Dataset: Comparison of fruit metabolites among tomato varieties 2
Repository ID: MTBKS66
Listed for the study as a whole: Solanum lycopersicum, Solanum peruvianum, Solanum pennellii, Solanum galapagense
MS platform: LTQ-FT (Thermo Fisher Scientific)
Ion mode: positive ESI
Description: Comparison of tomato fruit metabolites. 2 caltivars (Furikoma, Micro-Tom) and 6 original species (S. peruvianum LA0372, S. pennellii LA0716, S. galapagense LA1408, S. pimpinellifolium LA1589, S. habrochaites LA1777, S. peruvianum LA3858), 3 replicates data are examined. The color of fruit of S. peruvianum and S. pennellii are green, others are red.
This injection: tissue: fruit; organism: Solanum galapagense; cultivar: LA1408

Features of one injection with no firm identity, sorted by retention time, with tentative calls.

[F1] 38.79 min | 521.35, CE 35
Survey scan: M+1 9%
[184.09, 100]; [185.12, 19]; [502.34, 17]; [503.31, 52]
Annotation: A weak lead: LPC 18:2, C26H50NO7P, [M+H]+. What was isolated is the M+1 isotope of that ion. (p = 0.61)

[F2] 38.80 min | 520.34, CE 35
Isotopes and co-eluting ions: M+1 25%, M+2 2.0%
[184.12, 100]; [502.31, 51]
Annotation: Best ion formula, uncertain: C26H51NO7P+. This scan alone may not settle the call.

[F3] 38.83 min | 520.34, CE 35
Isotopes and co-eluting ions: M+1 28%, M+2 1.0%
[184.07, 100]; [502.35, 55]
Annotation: Best ion formula, uncertain: C26H51NO7P+. This scan alone may not settle the call.

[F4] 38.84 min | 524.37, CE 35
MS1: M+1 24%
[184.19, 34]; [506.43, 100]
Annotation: Best ion formula, uncertain: C26H55NO7P+.

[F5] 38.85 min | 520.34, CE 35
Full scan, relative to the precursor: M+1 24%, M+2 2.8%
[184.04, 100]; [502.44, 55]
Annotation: A weak lead: LPC 18:2, C26H50NO7P, [M+H]+. This scan alone may not settle the call. (p = 0.67)

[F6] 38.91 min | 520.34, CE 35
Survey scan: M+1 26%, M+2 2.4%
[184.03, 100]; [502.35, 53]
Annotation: Likely formula C26H50NO7P ([M+H]+, ion C26H51NO7P+). Class: Glycerophospholipids. This scan alone may not settle the call. (p = 0.73)

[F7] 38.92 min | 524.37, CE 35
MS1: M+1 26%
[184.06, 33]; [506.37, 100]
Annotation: Best ion formula, uncertain: C26H55NO7P+. This scan alone may not settle the call.

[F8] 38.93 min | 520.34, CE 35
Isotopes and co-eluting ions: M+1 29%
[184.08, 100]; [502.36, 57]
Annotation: Best ion formula, uncertain: C26H51NO7P+. This scan alone may not settle the call.
